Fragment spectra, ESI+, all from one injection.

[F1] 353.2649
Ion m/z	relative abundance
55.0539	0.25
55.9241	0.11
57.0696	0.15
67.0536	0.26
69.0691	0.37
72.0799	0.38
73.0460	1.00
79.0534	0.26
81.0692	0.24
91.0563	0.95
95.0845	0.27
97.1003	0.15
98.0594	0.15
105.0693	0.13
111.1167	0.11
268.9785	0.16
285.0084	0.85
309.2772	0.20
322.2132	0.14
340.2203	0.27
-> Likely siloxane background ion. A better scan would help confirm this. Observed at 13.5 min.

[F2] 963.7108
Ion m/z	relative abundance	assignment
60.0802	0.07	C3H10N+
86.0958	0.14	C5H12N+
104.1063	1.00	C5H14NO+
124.9991	0.07	C2H6O4P+
138.0333	0.02
147.9108	0.02
184.0727	0.17	C5H15NO4P+
482.3585	0.27
-> Tentative composition C48H105N2O12P2+. Observed at 13.5 min.

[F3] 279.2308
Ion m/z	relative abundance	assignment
55.0538	0.14	C4H7+
57.0694	0.14	C4H9+
67.0537	0.91	C5H7+
69.0693	0.15	C5H9+
71.0849	0.09	C5H11+
79.0535	0.10	C6H7+
81.0692	1.00	C6H9+
83.0848	0.08	C6H11+
85.0642	0.04
93.0691	0.20	C7H9+
95.0848	0.84	C7H11+
97.0645	0.03
97.1004	0.04	C7H13+
107.0847	0.14	C8H11+
109.1003	0.35	C8H13+
119.0846	0.05	C9H11+
121.1002	0.13	C9H13+
123.1159	0.16	C9H15+
131.0846	0.05	C10H11+
135.1160	0.12	C10H15+
137.1317	0.09	C10H17+
145.1000	0.03
149.0223	0.75
149.1314	0.07	C11H17+
163.1106	0.04	C11H15O+
173.1313	0.04
261.2209	0.04
279.2307	0.13	C18H31O2+ (precursor)
-> A weak lead: FA 18:2;O, C18H32O3, [M+H-H2O]+. Observed at 13.5 min.

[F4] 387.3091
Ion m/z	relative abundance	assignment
55.0539	0.15	C4H7+
57.0330	1.00	C3H5O+
57.0694	0.65	C4H9+
67.0537	0.22	C5H7+
69.0692	0.25	C5H9+
71.0849	0.42	C5H11+
73.0462	0.17
75.0434	0.66	C3H7O2+
81.0692	0.36	C6H9+
83.0848	0.25	C6H11+
85.1004	0.22	C6H13+
91.0564	0.15
93.0691	0.15	C7H9+
95.0848	0.54	C7H11+
97.0640	0.39	C6H9O+
97.1003	0.11	C7H13+
98.0675	0.25
107.0846	0.11	C8H11+
109.0640	0.42	C7H9O+
109.1003	0.29	C8H13+
110.0672	0.31
119.0844	0.12	C9H11+
131.0693	0.13	C6H11O3+
133.1000	0.11	C10H13+
147.1158	0.11	C11H15+
285.0082	0.14
341.2350	0.11
355.0699	0.17
-> C22H43O5+; most likely C22H42O5 as [M+H]+. No structure assigned. A better scan would help confirm this. Observed at 13.5 min.

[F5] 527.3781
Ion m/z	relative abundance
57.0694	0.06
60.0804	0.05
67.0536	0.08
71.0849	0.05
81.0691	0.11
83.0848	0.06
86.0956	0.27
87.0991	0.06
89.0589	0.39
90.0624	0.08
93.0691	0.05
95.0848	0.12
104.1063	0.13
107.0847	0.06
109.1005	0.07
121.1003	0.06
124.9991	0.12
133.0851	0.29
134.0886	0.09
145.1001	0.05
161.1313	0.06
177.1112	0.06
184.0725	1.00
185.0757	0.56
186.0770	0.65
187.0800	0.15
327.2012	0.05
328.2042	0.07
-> Small ions: 161.1313 C12H17+, 133.0851 C6H13O3+, 121.1003 C9H13+, 109.1005 C8H13+, 107.0847 C8H11+, 104.1063 C5H14NO+, 95.0848 C7H11+, 89.0589 C4H9O2+, 86.0956 C5H12N+, 83.0848 C6H11+, 81.0691 C6H9+, 67.0536 C5H7+, 57.0694 C4H9+. Often a marker: 133.0851 (polyethylene glycol unit), 89.0589 (polyethylene glycol unit); isomers are possible. Tentative formulas, best first: C27H51N4O6+ (78% of fragment height). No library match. Observed at 13.5 min.

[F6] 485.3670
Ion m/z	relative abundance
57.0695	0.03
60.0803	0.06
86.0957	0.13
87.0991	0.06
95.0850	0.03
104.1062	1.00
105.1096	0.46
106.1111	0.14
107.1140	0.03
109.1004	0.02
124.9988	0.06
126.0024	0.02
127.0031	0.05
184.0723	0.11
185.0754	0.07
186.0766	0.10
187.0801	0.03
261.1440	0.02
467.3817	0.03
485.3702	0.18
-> Small ions: 104.1062 C5H14NO+, 86.0957 C5H12N+, 60.0803 C3H10N+. Often a marker: 104.1062 (choline); isomers are possible. No formula scored well. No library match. Observed at 13.5 min.

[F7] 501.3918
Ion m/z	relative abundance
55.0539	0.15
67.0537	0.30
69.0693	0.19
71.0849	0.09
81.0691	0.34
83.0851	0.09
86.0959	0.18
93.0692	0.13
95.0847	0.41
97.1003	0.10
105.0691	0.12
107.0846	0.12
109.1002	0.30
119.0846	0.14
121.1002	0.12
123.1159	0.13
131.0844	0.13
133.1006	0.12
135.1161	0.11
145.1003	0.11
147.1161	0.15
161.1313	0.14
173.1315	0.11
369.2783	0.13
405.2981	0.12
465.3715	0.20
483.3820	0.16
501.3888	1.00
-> Small ions: 173.1315 C13H17+, 161.1313 C12H17+, 147.1161 C11H15+, 145.1003 C11H13+, 135.1161 C10H15+, 133.1006 C10H13+, 131.0844 C10H11+, 123.1159 C9H15+, 121.1002 C9H13+, 119.0846 C9H11+, 109.1002 C8H13+, 107.0846 C8H11+, 105.0691 C8H9+, 97.1003 C7H13+, 95.0847 C7H11+, 93.0692 C7H9+, 86.0959 C5H12N+, 83.0851 C6H11+, 81.0691 C6H9+, 71.0849 C5H11+, 69.0693 C5H9+, 67.0537 C5H7+, 55.0539 C4H7+. Often a marker: 86.0959 (leucine or isoleucine immonium); isomers are possible. No formula scored well. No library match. Observed at 13.5 min.

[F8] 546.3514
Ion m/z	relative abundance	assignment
55.0538	0.05	C4H7+
57.0330	0.03
57.0694	0.14	C4H9+
67.0537	0.07	C5H7+
69.0693	0.09	C5H9+
71.0849	0.11	C5H11+
81.0691	0.11	C6H9+
83.0848	0.09	C6H11+
85.1004	0.06	C6H13+
86.0957	0.30	C5H12N+
87.0991	0.06
93.0692	0.03
95.0847	0.12	C7H11+
97.1004	0.06	C7H13+
104.1061	0.04	C5H14NO+
109.1003	0.06	C8H13+
121.1003	0.04	C9H13+
123.1159	0.04
135.1159	0.03
146.9808	1.00	C2H5NaO4P+
147.9842	0.09
184.0724	0.04
262.2518	0.04	C18H32N+
263.2552	0.03
341.3037	0.11
342.3069	0.40
487.2771	0.04	C23H45NaO7P+ loss of C3H9N
488.2810	0.34
-> C26H54NNaO7P+; most likely C26H54NO7P as [M+Na]+. No structure assigned. Observed at 13.5 min.

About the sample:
Source: Homo sapiens
Instrument: Orbitrap Fusion Lumos
Study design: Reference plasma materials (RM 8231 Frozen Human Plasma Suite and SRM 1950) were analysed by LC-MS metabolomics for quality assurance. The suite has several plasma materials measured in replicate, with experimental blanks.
Run details: group: suite 3 material B; method: C18 HSS T3, positive mode; extract: cold ethanol protein precipitation; material: plasma (NIST RM 8231 suite)
Dataset: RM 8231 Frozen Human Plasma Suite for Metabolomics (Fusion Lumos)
